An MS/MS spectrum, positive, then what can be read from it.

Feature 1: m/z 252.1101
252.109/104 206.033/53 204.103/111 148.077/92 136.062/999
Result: C10H14N5O3+; most likely C10H13N5O3 as [M+H]+. No structure assigned. Confidence 0.88. Elutes at 69 s.
Candidates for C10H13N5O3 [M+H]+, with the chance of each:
- Deoxyadenosine, Nc1ncnc2c1ncn2C1CC(O)C(CO)O1 (30%)
- cordycepin, Nc1ncnc2c1ncn2C1OC(CO)CC1O (10%)
- 5'-deoxyadenosine, CC1OC(n2cnc3c(N)ncnc32)C(O)C1O (6%)
- Oxetanocin A, Nc1ncnc2c1ncn2C1OC(CO)C1CO (5%)
- other (49%)
Annotated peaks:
- 252.109 C10H14N5O3+ precursor
- 136.062 C5H6N5+

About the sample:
Source given for the study: Actinobacteria
Dataset: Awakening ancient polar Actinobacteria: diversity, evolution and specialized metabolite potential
